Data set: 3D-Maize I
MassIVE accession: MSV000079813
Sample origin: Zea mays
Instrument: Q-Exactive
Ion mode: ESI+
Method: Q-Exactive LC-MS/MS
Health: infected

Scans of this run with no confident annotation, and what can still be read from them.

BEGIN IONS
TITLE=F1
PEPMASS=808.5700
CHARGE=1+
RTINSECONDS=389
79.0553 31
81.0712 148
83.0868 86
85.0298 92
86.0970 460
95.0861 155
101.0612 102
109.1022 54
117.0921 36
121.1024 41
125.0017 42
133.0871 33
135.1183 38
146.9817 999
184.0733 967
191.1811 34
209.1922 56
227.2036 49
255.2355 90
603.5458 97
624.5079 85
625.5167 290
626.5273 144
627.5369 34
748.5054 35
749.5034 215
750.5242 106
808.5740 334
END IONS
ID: Ion C42H83NO11P+, likely [M+H]+ of C42H82NO11P; structure open. A better scan would help confirm this.
Possible structures (probability): 0.28 CCCCCCCCCCCCCCCC(=O)OCC(COP(=O)([O-])OCC[N+](C)(C)C)OC(=O)CCCCCCCC1OOC(CCCCCCCC)O1 as [M+H]+; 0.04 CCCCCCCCCCCCCCCC(=O)OCC(COP(=O)(O)OCC[N+](C)(C)C)OC(=O)CCCCCCCC1OOOC1CCCCCCCC as [M]+; 0.68 something else
Assigned peaks: 808.5740 = C42H83NO11P+ precursor; 626.5273 = C37H73NO4P+; 625.5167 = C34H74O7P+; 184.0733 = C5H15NO4P+; 121.1024 = C9H13+; 109.1022 = C8H13+; 95.0861 = C7H11+; 86.0970 = C5H12N+

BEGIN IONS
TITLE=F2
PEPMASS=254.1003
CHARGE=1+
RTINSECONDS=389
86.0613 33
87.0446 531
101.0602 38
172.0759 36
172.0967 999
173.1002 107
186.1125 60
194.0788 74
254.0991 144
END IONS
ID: [M+Na]+ of C10H17NO5; best candidate, uncertain: 2-[acetyl(2-acetyloxyethyl)amino]ethyl acetate, CC(=O)OCCN(CCOC(C)=O)C(C)=O. Likely class: Carboxylic acids and derivatives.
Possible structures for C10H17NO5 [M+Na]+ (probability): 0.65 2-[acetyl(2-acetyloxyethyl)amino]ethyl acetate, CC(=O)OCCN(CCOC(C)=O)C(C)=O; 0.35 something else
Assigned peaks: 254.0991 = C10H17NNaO5+ precursor; 194.0788 = C8H13NNaO3+ loss of C2H4O2; 186.1125 = C9H16NO3+ loss of CHNaO2; 172.0967 = C8H14NO3+ loss of C2H3NaO2; 87.0446 = C4H7O2+

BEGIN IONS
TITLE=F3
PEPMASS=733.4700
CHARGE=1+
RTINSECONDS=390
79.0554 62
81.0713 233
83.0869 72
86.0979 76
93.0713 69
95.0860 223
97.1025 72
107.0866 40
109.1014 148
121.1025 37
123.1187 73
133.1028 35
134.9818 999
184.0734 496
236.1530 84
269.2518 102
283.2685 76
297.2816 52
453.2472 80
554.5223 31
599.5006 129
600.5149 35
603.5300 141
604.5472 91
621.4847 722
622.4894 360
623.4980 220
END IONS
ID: Fragments with one fitting formula: 109.1014 C8H13+, 95.0860 C7H11+.

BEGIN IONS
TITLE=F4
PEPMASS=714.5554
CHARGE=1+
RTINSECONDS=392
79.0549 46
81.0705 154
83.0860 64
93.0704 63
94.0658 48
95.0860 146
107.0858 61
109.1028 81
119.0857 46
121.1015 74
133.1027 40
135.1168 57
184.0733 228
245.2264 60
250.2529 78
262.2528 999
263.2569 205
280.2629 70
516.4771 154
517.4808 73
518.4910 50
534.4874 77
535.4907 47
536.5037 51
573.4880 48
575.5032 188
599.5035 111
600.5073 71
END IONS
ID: Tentatively the lipid HexCer 34:2;O3 (C40H75NO9, [M+H]+).
Assigned peaks: 599.5035 = C39H67O4+; 575.5032 = C37H67O4+; 573.4880 = C37H65O4+; 536.5037 = C34H66NO3+; 535.4907 = C38H63O+; 534.4874 = C34H64NO3+; 516.4771 = C34H62NO2+; 280.2629 = C18H34NO+; 262.2528 = C18H32N+; 250.2529 = C17H32N+; 245.2264 = C18H29+; 184.0733 = C9H12O4+•; 135.1168 = C10H15+; 121.1015 = C9H13+; 119.0857 = C9H11+; 107.0858 = C8H11+; 95.0860 = C7H11+; 94.0658 = C6H8N+; 93.0704 = C7H9+; 83.0860 = C6H11+; 81.0705 = C6H9+; 79.0549 = C6H7+

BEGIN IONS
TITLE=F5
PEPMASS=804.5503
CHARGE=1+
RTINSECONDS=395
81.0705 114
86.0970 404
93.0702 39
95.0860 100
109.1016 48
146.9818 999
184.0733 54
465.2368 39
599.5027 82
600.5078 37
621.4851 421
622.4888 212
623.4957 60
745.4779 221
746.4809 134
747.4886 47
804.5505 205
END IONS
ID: Tentatively the lipid PC 36:4 (C44H80NO8P, [M+Na]+).
Assigned peaks: 804.5505 = C44H80NNaO8P+ precursor; 745.4779 = C41H71NaO8P+ loss of C3H9N; 146.9818 = C2H5NaO4P+; 109.1016 = C8H13+; 95.0860 = C7H11+; 86.0970 = C5H12N+; 81.0705 = C6H9+

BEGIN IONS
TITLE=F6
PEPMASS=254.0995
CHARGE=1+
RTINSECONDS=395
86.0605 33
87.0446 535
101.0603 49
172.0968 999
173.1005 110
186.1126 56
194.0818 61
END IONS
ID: [M+Na]+ of C10H17NO5; best candidate, uncertain: 2-[acetyl(2-acetyloxyethyl)amino]ethyl acetate, CC(=O)OCCN(CCOC(C)=O)C(C)=O. Likely class: Carboxylic acids and derivatives.
Possible structures for C10H17NO5 [M+Na]+ (probability): 0.65 2-[acetyl(2-acetyloxyethyl)amino]ethyl acetate, CC(=O)OCCN(CCOC(C)=O)C(C)=O; 0.35 something else
Assigned peaks: 194.0818 = C10H12NO3+ loss of H5NaO2; 186.1126 = C9H16NO3+ loss of CHNaO2; 172.0968 = C8H14NO3+ loss of C2H3NaO2; 101.0603 = C5H9O2+; 87.0446 = C4H7O2+

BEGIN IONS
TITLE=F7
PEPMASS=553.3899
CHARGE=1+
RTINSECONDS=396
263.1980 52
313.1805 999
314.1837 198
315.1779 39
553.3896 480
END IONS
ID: Ion C30H58NaO5S+, likely [M+Na]+ of C30H58O5S; structure open.
Possible structures for C30H58O5S [M+Na]+ (probability): 0.37 Didodecyl 3,3'-sulphinylbispropionate, CCCCCCCCCCCCOC(=O)CC[S+]([O-])CCC(=O)OCCCCCCCCCCCC; 0.63 something else
Assigned peaks: 553.3896 = C30H58NaO5S+ precursor; 313.1805 = C15H30NaO3S+; 263.1980 = C15H28NaO2+

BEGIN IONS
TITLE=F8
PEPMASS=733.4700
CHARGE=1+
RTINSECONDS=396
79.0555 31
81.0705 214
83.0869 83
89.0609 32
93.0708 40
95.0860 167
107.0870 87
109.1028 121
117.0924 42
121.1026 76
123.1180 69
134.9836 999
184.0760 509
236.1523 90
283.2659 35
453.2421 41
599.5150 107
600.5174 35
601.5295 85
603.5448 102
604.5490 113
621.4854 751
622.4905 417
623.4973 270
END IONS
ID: Fragments with one fitting formula: 123.1180 C9H15+, 95.0860 C7H11+, 81.0705 C6H9+.

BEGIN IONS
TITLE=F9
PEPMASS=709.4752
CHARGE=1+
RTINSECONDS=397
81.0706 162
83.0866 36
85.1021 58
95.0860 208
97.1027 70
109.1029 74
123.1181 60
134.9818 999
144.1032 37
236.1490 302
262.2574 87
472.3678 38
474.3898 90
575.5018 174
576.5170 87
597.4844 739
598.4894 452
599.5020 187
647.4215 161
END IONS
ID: Likely CCCCCC=CCC=CCCCCCCCC(=O)OC(COC(=O)CCCCCCCCCCCCCCC)COP(=O)(O)OC or a close isomer (C38H71O8P, [M+Na]+). Likely class: Glycerophospholipids. A better scan would help confirm this.
Assigned peaks: 599.5020 = C37H68NaO4+; 575.5018 = C35H68NaO4+; 134.9818 = CH5NaO4P+; 123.1181 = C9H15+; 95.0860 = C7H11+; 85.1021 = C6H13+; 81.0706 = C6H9+

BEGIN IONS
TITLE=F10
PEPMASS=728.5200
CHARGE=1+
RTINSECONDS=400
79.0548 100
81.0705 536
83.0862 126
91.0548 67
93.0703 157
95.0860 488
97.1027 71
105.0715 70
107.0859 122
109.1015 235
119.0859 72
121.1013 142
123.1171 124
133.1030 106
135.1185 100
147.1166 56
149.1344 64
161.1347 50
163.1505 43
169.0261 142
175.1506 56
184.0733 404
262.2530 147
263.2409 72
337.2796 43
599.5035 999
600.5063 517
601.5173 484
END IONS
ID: Best ion formula, uncertain: C40H75NO8P+.
Assigned peaks: 599.5035 = C39H67O4+; 262.2530 = C18H32N+; 184.0733 = C5H15NO4P+; 169.0261 = C4H10O5P+; 147.1166 = C11H15+; 123.1171 = C9H15+; 121.1013 = C9H13+; 119.0859 = C9H11+; 109.1015 = C8H13+; 107.0859 = C8H11+; 95.0860 = C7H11+; 93.0703 = C7H9+; 91.0548 = C7H7+; 83.0862 = C6H11+; 81.0705 = C6H9+; 79.0548 = C6H7+

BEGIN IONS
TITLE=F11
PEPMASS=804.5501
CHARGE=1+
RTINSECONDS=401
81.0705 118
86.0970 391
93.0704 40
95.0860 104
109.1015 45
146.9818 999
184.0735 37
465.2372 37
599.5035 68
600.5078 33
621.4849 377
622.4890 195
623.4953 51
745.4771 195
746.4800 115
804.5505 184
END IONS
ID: Tentatively the lipid PC 36:4 (C44H80NO8P, [M+Na]+).
Assigned peaks: 804.5505 = C44H80NNaO8P+ precursor; 745.4771 = C41H71NaO8P+ loss of C3H9N; 146.9818 = C2H5NaO4P+; 109.1015 = C8H13+; 95.0860 = C7H11+; 86.0970 = C5H12N+; 81.0705 = C6H9+

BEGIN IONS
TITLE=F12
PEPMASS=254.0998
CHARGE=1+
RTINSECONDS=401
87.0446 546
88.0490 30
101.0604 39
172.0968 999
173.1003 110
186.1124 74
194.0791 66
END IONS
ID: [M+Na]+ of C10H17NO5; best candidate, uncertain: 2-[acetyl(2-acetyloxyethyl)amino]ethyl acetate, CC(=O)OCCN(CCOC(C)=O)C(C)=O. Likely class: Carboxylic acids and derivatives.
Possible structures for C10H17NO5 [M+Na]+ (probability): 0.65 2-[acetyl(2-acetyloxyethyl)amino]ethyl acetate, CC(=O)OCCN(CCOC(C)=O)C(C)=O; 0.35 something else
Assigned peaks: 194.0791 = C8H13NNaO3+ loss of C2H4O2; 186.1124 = C9H16NO3+ loss of CHNaO2; 172.0968 = C8H14NO3+ loss of C2H3NaO2; 87.0446 = C4H7O2+

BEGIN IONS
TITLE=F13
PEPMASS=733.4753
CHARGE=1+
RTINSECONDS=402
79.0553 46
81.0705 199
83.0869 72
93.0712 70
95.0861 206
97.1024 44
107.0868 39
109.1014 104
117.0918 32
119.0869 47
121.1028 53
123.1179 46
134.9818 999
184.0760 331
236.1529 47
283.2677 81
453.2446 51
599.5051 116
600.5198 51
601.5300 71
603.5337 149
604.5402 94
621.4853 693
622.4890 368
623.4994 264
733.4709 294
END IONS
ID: Fragments with one fitting formula: 109.1014 C8H13+, 95.0861 C7H11+, 81.0705 C6H9+.

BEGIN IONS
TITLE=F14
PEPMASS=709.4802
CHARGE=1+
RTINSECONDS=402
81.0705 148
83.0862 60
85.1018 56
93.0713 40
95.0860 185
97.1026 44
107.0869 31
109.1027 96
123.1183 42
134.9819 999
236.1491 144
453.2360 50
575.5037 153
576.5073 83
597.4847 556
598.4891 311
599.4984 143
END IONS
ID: Tentatively CCCCCC=CCC=CCCCCCCCCCC(=O)OC(COC(=O)CCCCCCCCCCCCC)COP(=O)(O)OC or a related isomer (C38H71O8P, [M+Na]+). Likely class: Glycerophospholipids.
Possible structures for C38H71O8P [M+Na]+ (probability): 0.21 CCCCCC=CCC=CCCCCCCCC(=O)OC(COC(=O)CCCCCCCCCCCCCCC)COP(=O)(O)OC; 0.04 CCCC=CCC=CCCCCCCCC(=O)OC(COC(=O)CCCCCCCCCCCCCCCCC)COP(=O)(O)OC; 0.03 CCCCCC=CCC=CCCCCCCCCCC(=O)OC(COC(=O)CCCCCCCCCCCCC)COP(=O)(O)OC; 0.03 CCCCCCC=CCC=CCCCCCCCC(=O)OC(COC(=O)CCCCCCCCCCCCCC)COP(=O)(O)OC; 0.69 something else
Assigned peaks: 134.9819 = CH5NaO4P+; 95.0860 = C7H11+; 85.1018 = C6H13+; 83.0862 = C6H11+; 81.0705 = C6H9+

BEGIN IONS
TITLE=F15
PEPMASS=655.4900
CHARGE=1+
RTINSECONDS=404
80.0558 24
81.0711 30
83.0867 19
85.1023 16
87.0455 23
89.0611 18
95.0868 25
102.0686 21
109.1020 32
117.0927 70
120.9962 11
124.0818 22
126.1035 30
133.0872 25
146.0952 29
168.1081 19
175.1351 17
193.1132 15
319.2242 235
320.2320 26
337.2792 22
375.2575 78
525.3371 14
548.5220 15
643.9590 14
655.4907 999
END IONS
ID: Best ion formula, uncertain: C39H68NaO6+.
Assigned peaks: 655.4907 = C39H68NaO6+ precursor; 319.2242 = C18H32NaO3+; 109.1020 = C8H13+; 85.1023 = C6H13+; 83.0867 = C6H11+; 81.0711 = C6H9+

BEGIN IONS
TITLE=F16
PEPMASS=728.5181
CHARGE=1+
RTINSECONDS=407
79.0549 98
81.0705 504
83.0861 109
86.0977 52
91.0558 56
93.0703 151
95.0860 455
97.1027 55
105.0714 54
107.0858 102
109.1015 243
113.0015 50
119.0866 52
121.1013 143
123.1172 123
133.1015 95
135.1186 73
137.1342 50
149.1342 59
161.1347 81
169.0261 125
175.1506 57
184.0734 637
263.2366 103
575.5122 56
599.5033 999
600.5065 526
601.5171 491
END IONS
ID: Best ion formula, uncertain: C40H75NO8P+.
Possible structures for C40H71O8P [M+NH4]+ (probability): 0.13 CCCCCC=CCC=CCCCCCCCC(=O)OCC(COP(=O)(O)OC)OC(=O)CCCCCCCC=CCC=CCCCCC; 0.87 something else
Assigned peaks: 599.5033 = C39H67O4+; 263.2366 = C18H31O+; 184.0734 = C5H15NO4P+; 169.0261 = C4H10O5P+; 133.1015 = C10H13+; 123.1172 = C9H15+; 121.1013 = C9H13+; 119.0866 = C9H11+; 109.1015 = C8H13+; 107.0858 = C8H11+; 95.0860 = C7H11+; 93.0703 = C7H9+; 83.0861 = C6H11+; 81.0705 = C6H9+; 79.0549 = C6H7+

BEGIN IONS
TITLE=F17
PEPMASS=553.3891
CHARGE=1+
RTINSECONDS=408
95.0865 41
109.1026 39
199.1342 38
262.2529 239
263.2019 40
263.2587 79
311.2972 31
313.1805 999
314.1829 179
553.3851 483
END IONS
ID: Best ion formula, uncertain: C30H58NaO5S+.
Possible structures for C30H58O5S [M+Na]+ (probability): 0.37 Didodecyl 3,3'-sulphinylbispropionate, CCCCCCCCCCCCOC(=O)CC[S+]([O-])CCC(=O)OCCCCCCCCCCCC; 0.63 something else
Assigned peaks: 553.3851 = C30H58NaO5S+ precursor; 313.1805 = C15H30NaO3S+; 263.2019 = C17H27O2+; 95.0865 = C7H11+

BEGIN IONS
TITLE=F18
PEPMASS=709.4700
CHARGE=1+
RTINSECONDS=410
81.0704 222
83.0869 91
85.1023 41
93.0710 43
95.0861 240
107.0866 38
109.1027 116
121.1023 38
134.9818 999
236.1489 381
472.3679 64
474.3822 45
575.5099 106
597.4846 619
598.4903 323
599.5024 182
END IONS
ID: Fragments with one fitting formula: 95.0861 C7H11+, 81.0704 C6H9+.

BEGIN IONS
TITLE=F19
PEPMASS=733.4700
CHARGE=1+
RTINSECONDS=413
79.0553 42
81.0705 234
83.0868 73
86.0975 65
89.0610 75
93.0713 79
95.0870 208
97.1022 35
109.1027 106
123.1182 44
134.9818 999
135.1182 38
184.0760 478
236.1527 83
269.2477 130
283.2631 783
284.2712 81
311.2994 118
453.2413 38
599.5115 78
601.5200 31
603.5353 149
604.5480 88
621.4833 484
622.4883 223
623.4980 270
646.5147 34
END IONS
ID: Fragments with one fitting formula: 86.0975 C5H12N+, 81.0705 C6H9+.
